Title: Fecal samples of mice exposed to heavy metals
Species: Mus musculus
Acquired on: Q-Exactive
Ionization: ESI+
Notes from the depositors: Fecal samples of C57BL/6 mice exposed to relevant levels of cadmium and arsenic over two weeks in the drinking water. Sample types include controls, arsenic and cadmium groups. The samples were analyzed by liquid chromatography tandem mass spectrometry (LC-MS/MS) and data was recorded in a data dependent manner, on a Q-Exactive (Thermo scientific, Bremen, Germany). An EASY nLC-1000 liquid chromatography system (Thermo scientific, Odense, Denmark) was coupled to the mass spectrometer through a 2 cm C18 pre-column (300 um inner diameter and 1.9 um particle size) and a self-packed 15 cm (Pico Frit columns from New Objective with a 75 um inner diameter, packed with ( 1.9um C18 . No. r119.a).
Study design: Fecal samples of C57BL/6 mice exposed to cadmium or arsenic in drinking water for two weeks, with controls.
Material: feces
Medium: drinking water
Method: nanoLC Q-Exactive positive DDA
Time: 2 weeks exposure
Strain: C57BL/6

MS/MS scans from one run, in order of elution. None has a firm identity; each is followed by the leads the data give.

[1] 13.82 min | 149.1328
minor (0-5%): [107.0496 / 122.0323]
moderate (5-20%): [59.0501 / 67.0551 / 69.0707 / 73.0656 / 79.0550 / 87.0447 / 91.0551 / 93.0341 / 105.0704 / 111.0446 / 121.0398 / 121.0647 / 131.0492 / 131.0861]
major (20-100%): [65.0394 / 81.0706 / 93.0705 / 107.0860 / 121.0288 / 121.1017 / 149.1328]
Ion formula C11H17+; adduct and structure open.
Annotated peaks: 149.1328 C11H17+ precursor; 121.1017 C9H13+; 107.0860 C8H11+; 105.0704 C8H9+; 93.0705 C7H9+; 91.0551 C7H7+; 81.0706 C6H9+; 79.0550 C6H7+; 69.0707 C5H9+; 67.0551 C5H7+; 65.0394 C5H5+

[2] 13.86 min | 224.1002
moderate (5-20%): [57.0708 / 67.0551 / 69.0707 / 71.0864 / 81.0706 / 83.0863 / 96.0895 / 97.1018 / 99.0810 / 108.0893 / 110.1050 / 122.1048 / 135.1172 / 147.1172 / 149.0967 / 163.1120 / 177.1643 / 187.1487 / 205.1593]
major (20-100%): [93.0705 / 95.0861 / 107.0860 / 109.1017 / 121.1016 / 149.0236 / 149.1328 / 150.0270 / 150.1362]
Ion C12H15O4+, likely [M+H]+ of C12H14O4; structure open. What was isolated is the M+1 isotope of that ion.

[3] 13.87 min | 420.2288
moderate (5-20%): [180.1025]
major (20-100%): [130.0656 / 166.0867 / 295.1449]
Tentative composition C25H30N3O3+.
Annotated peaks: 295.1449 C18H19N2O2+; 180.1025 C10H14NO2+; 166.0867 C9H12NO2+; 130.0656 C9H8N+

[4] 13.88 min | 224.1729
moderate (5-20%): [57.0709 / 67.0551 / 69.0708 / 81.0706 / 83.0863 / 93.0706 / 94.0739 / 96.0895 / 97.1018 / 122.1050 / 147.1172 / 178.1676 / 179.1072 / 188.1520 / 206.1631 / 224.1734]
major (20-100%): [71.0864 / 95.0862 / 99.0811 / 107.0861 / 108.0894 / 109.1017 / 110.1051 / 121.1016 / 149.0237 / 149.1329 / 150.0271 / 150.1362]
Ion formula C14H23O2+; adduct and structure open. What was isolated is the M+1 isotope of that ion.

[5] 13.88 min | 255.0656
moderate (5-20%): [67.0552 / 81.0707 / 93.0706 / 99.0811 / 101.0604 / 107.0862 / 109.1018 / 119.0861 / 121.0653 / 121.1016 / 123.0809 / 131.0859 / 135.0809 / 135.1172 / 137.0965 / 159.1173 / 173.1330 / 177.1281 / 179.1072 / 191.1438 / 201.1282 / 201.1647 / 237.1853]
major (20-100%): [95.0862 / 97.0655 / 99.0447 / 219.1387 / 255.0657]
Ion formula C15H11O4+; adduct and structure open. Another ion of the same compound would help confirm this.

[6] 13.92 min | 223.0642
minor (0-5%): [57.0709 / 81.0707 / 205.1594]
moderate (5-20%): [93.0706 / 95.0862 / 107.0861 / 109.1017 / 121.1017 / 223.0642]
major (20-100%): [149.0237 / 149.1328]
Fragments with one fitting formula: 107.0861 C8H11+, 95.0862 C7H11+, 93.0706 C7H9+. No confident formula. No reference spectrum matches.

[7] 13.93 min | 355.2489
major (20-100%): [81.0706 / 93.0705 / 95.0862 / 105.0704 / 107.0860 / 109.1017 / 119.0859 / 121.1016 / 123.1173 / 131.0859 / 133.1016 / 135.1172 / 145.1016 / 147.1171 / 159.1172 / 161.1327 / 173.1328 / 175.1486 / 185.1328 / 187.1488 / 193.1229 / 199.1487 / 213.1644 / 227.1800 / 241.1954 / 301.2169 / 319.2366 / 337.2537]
Ion C20H35O5+, likely [M+H]+ of C20H34O5; structure open. This scan alone may not settle the call.
Annotated peaks: 301.2169 C20H29O2+; 241.1954 C18H25+; 227.1800 C17H23+; 193.1229 C12H17O2+; 187.1488 C14H19+; 185.1328 C14H17+; 175.1486 C13H19+; 173.1328 C13H17+; 161.1327 C12H17+; 159.1172 C12H15+; 147.1171 C11H15+; 145.1016 C11H13+; 135.1172 C10H15+; 133.1016 C10H13+; 131.0859 C10H11+; 123.1173 C9H15+; 121.1016 C9H13+; 119.0859 C9H11+; 109.1017 C8H13+; 107.0860 C8H11+; 105.0704 C8H9+; 95.0862 C7H11+; 93.0705 C7H9+; 81.0706 C6H9+

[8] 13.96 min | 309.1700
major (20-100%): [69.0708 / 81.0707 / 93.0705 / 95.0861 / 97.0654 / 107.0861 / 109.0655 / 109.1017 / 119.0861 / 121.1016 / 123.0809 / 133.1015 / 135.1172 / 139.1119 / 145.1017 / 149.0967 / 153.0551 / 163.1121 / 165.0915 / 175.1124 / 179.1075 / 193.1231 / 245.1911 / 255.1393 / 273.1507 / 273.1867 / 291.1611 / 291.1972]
Tentative composition C17H25O5+.
Annotated peaks: 291.1611 C17H23O4+; 273.1507 C17H21O3+; 255.1393 C17H19O2+; 193.1231 C12H17O2+; 179.1075 C11H15O2+; 175.1124 C12H15O+; 165.0915 C10H13O2+; 163.1121 C11H15O+; 153.0551 C8H9O3+; 149.0967 C10H13O+; 145.1017 C11H13+; 139.1119 C9H15O+; 135.1172 C10H15+; 133.1015 C10H13+; 123.0809 C8H11O+; 121.1016 C9H13+; 119.0861 C9H11+; 109.1017 C8H13+; 109.0655 C7H9O+; 107.0861 C8H11+; 97.0654 C6H9O+; 95.0861 C7H11+; 93.0705 C7H9+; 81.0707 C6H9+; 69.0708 C5H9+

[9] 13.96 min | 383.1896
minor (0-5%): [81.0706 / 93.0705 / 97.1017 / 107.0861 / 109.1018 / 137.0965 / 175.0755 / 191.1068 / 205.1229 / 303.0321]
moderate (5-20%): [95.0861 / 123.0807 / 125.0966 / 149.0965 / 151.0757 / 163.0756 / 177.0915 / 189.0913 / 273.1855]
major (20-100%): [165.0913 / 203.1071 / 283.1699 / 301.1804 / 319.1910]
Ranked ion formulas (unconfirmed): C20H31O5S+ (97% of fragment height). Assuming C20H31O5S+: main product ions: 319.1910 C19H27O4+, 301.1804 C19H25O3+, 283.1699 C19H23O2+, 273.1855 C18H25O2+, 205.1229 C13H17O2+, 203.1071 C13H15O2+, 191.1068 C12H15O2+, 189.0913 C12H13O2+, 177.0915 C11H13O2+, 175.0755 C11H11O2+, 165.0913 C10H13O2+, 163.0756 C10H11O2+, 151.0757 C9H11O2+, 149.0965 C10H13O+, 137.0965 C9H13O+, 125.0966 C8H13O+, 123.0807 C8H11O+, 109.1018 C8H13+, 107.0861 C8H11+, 97.1017 C7H13+, 95.0861 C7H11+, 93.0705 C7H9+, 81.0706 C6H9+. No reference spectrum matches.

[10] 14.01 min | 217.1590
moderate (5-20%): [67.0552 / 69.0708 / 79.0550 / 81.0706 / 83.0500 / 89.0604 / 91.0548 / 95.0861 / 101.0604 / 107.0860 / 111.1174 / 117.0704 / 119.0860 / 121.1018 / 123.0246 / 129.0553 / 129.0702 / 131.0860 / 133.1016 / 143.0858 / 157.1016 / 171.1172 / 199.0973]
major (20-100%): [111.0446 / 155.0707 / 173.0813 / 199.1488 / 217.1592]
Tentative composition C15H21O+.

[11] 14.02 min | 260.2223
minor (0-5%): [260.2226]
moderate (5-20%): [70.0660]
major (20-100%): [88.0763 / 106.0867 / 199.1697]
Likely N,N-bis(2-hydroxyethyl)decanamide, CCCCCCCCCC(=O)N(CCO)CCO (C14H29NO3, [M+H]+). Likely class: Fatty Acyls.
Possible structures for C14H29NO3 [M+H]+ (probability): N,N-bis(2-hydroxyethyl)decanamide, CCCCCCCCCC(=O)N(CCO)CCO (0.77); none of these (0.23)
Annotated peaks: 260.2226 C14H30NO3+ precursor; 199.1697 C12H23O2+; 106.0867 C4H12NO2+; 88.0763 C4H10NO+; 70.0660 C4H8N+

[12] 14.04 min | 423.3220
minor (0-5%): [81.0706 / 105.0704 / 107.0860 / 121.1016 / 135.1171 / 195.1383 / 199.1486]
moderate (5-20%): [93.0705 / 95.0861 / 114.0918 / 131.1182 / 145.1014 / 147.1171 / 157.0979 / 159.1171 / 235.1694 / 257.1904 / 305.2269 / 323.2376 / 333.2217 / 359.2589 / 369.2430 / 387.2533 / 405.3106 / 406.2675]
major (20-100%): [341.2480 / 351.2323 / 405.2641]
Tentative composition C24H43N2O4+. This scan alone may not settle the call. Some main peaks are unassigned, so the spectrum may be mixed.

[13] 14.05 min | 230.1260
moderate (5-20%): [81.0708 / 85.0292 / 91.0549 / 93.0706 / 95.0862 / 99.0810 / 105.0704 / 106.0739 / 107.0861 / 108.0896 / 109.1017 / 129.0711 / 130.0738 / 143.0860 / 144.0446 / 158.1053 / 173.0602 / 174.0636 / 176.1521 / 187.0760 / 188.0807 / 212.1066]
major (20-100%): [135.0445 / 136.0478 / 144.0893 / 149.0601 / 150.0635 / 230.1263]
Ion formula C15H17O2+; adduct and structure open. What was isolated is the M+1 isotope of that ion.

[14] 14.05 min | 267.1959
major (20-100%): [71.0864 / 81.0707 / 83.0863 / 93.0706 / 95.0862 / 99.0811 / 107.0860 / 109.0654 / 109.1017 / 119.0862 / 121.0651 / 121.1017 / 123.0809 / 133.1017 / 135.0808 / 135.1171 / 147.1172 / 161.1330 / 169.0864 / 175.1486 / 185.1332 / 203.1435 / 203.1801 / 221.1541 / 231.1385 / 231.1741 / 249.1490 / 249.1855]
Ion formula C16H27O3+; adduct and structure open.
Annotated peaks: 249.1855 C16H25O2+; 221.1541 C14H21O2+; 203.1801 C15H23+; 203.1435 C14H19O+; 185.1332 C14H17+; 175.1486 C13H19+; 169.0864 C9H13O3+; 161.1330 C12H17+; 147.1172 C11H15+; 135.1171 C10H15+; 135.0808 C9H11O+; 133.1017 C10H13+; 123.0809 C8H11O+; 121.1017 C9H13+; 121.0651 C8H9O+; 119.0862 C9H11+; 109.1017 C8H13+; 109.0654 C7H9O+; 107.0860 C8H11+; 99.0811 C6H11O+; 95.0862 C7H11+; 93.0706 C7H9+; 83.0863 C6H11+; 81.0707 C6H9+; 71.0864 C5H11+

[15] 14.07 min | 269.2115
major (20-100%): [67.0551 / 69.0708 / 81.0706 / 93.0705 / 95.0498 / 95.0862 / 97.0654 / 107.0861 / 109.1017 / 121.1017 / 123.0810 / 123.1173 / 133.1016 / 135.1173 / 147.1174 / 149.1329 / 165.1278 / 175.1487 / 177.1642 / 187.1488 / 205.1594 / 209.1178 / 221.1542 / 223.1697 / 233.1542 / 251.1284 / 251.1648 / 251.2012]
Tentative composition C16H29O3+.
Annotated peaks: 251.2012 C16H27O2+; 223.1697 C14H23O2+; 221.1542 C14H21O2+; 205.1594 C14H21O+; 187.1488 C14H19+; 177.1642 C13H21+; 175.1487 C13H19+; 165.1278 C11H17O+; 149.1329 C11H17+; 147.1174 C11H15+; 135.1173 C10H15+; 133.1016 C10H13+; 123.1173 C9H15+; 123.0810 C8H11O+; 121.1017 C9H13+; 109.1017 C8H13+; 107.0861 C8H11+; 97.0654 C6H9O+; 95.0862 C7H11+; 95.0498 C6H7O+; 93.0705 C7H9+; 81.0706 C6H9+; 69.0708 C5H9+; 67.0551 C5H7+

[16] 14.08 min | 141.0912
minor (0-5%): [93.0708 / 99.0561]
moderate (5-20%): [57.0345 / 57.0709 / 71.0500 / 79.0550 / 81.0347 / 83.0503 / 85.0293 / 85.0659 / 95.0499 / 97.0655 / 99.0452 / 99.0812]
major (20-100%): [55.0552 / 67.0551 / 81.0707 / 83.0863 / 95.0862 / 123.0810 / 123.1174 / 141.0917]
Ion C8H13O2+, likely [M+H]+ of C8H12O2; structure open.
Annotated peaks: 141.0917 C8H13O2+ precursor; 123.0810 C8H11O+; 99.0812 C6H11O+; 99.0452 C5H7O2+; 97.0655 C6H9O+; 95.0862 C7H11+; 95.0499 C6H7O+; 93.0708 C7H9+; 85.0659 C5H9O+; 85.0293 C4H5O2+; 83.0863 C6H11+; 83.0503 C5H7O+; 81.0707 C6H9+; 81.0347 C5H5O+; 79.0550 C6H7+; 71.0500 C4H7O+; 67.0551 C5H7+; 57.0709 C4H9+; 57.0345 C3H5O+; 55.0552 C4H7+

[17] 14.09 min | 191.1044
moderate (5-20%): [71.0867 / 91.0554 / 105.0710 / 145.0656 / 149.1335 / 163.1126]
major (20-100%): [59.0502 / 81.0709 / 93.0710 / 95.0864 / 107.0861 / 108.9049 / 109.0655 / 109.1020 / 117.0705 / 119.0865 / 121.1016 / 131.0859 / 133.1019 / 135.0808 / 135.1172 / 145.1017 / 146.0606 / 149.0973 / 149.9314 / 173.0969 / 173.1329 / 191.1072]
Fragments with one fitting formula: 135.1172 C10H15+, 121.1016 C9H13+, 119.0865 C9H11+, 117.0705 C9H9+, 109.1020 C8H13+, 109.0655 C7H9O+, 107.0861 C8H11+, 95.0864 C7H11+, 93.0710 C7H9+, 81.0709 C6H9+, 71.0867 C5H11+, 59.0502 C3H7O+. No confident formula. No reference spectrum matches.

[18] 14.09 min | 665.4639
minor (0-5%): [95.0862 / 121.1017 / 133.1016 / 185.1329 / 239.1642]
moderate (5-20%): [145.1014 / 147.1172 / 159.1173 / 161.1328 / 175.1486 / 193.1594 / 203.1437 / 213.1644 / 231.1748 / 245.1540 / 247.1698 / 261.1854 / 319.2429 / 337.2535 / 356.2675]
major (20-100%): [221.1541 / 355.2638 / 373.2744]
Tentative composition C38H65O9+.
Annotated peaks: 373.2744 C24H37O3+; 355.2638 C24H35O2+; 337.2535 C24H33O+; 319.2429 C24H31+; 261.1854 C17H25O2+; 247.1698 C16H23O2+; 245.1540 C16H21O2+; 239.1642 C14H23O3+; 231.1748 C16H23O+; 221.1541 C14H21O2+; 213.1644 C16H21+; 203.1437 C14H19O+; 193.1594 C13H21O+; 185.1329 C14H17+; 175.1486 C13H19+; 161.1328 C12H17+; 159.1173 C12H15+; 147.1172 C11H15+; 145.1014 C11H13+; 133.1016 C10H13+; 121.1017 C9H13+; 95.0862 C7H11+

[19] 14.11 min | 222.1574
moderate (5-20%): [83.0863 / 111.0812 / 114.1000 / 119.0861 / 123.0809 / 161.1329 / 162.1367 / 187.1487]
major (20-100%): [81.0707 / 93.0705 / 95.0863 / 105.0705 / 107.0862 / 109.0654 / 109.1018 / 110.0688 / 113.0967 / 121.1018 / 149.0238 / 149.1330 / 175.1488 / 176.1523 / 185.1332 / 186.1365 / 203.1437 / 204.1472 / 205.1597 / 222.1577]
Ion formula C14H21O2+; adduct and structure open. What was isolated is the M+1 isotope of that ion.
